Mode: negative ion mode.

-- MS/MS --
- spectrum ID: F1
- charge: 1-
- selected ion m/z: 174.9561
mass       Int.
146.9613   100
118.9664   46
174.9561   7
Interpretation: Likely inorganic or metal-containing ion. This scan alone may not settle the call. (p = 0.75). Observed at 7.2 min. CE 40.

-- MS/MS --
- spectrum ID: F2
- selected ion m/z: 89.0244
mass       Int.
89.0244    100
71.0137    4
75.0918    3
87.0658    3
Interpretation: C3H5O3-; most likely C3H6O3 as [M-H]-. No structure assigned. Observed at 7.2 min. CE 40.

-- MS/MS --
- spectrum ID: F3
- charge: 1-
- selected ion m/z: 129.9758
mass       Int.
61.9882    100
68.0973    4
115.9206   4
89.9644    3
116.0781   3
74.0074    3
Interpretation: Likely inorganic or metal-containing ion. This scan alone may not settle the call. (p = 0.78). Observed at 7.2 min. CE 40.

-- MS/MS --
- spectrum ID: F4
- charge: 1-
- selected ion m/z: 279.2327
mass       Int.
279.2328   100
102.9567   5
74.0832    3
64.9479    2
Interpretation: Best ion formula, uncertain: C18H31O2-. Observed at 7.2 min. CE 40.

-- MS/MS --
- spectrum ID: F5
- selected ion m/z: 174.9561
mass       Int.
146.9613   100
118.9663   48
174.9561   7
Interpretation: Best ion formula, uncertain: CH5O6P2-. (p = 0.61). Observed at 7.2 min. CE 40.
Possible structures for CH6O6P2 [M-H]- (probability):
Medronic acid, O=P(O)(O)CP(=O)(O)O 0.41
not listed 0.59

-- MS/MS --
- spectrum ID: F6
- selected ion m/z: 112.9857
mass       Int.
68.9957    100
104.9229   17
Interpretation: C2F3O2-; most likely C2HF3O2 as [M-H]-. No structure assigned. This scan alone may not settle the call. (p = 0.91). Observed at 7.3 min. CE 40.
Possible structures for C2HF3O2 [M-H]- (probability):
Trifluoroacetic acid, O=C(O)C(F)(F)F 0.43
2,2-difluoro-2-hydroxyacetyl fluoride, O=C(F)C(O)(F)F 0.06
3,3,4-trifluorodioxetane, FC1OOC1(F)F 0.03
not listed 0.48

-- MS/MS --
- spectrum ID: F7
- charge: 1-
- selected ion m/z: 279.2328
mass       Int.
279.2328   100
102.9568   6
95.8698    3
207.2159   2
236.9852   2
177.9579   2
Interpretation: Best ion formula, uncertain: C18H31O2-. This scan alone may not settle the call. Observed at 7.3 min. CE 40.

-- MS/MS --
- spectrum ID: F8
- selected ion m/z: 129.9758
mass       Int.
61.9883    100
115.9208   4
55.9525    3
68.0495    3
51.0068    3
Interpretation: Likely inorganic or metal-containing ion. This scan alone may not settle the call. (p = 0.78). Observed at 7.3 min. CE 40.

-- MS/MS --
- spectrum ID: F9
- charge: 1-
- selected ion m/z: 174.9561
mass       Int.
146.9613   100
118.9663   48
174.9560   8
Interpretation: Likely calcium adduct ion: CaC3H3O6-. This scan alone may not settle the call. (p = 0.87). Observed at 7.3 min. CE 40.

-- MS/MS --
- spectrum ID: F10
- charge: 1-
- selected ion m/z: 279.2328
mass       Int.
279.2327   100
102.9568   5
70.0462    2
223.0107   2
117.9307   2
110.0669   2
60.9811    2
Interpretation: Best ion formula, uncertain: C18H31O2-. Observed at 7.3 min. CE 40.

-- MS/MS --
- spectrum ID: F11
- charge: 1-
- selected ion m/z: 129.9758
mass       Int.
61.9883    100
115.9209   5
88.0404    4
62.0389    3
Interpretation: Likely inorganic or metal-containing ion. This scan alone may not settle the call. (p = 0.78). Observed at 7.4 min. CE 40.

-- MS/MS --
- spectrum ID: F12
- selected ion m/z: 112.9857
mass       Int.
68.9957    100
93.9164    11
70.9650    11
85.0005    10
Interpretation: Tentatively Trifluoroacetic acid, O=C(O)C(F)(F)F (C2HF3O2, [M-H]-). (p = 0.60). Observed at 7.4 min. CE 40.
Possible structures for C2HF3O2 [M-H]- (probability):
Trifluoroacetic acid, O=C(O)C(F)(F)F 0.60
2,2-difluoro-2-hydroxyacetyl fluoride, O=C(F)C(O)(F)F 0.12
3,3,4-trifluorodioxetane, FC1OOC1(F)F 0.05
not listed 0.23

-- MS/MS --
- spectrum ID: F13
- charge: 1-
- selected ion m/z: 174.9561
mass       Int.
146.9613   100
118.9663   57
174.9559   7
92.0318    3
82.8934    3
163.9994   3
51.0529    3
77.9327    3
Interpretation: Likely calcium adduct ion: CaC3H3O6-. This scan alone may not settle the call. (p = 0.87). Observed at 7.4 min. CE 40.

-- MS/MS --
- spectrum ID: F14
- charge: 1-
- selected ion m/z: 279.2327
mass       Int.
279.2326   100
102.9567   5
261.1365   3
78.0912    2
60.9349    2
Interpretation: Best ion formula, uncertain: C18H31O2-. Observed at 7.4 min. CE 40.

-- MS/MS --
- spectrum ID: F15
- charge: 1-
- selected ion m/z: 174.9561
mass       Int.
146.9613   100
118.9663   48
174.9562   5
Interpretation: Likely inorganic or metal-containing ion. This scan alone may not settle the call. (p = 0.78). Observed at 7.4 min. CE 40.

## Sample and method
Organism or sample type: Mus musculus
MS platform: Thermo Q Exactive HF hybrid Orbitrap
Study design: Metabolomics of mouse brown adipose tissue after two days of cold exposure compared with room-temperature controls. The design asks how acute cold changes the brown fat metabolome in wild-type mice.
This injection: material: brown adipose tissue; genotype: wild type; time: 2 days; treatment: cold exposure 4 C; method: negative mode, BEH C18
Study: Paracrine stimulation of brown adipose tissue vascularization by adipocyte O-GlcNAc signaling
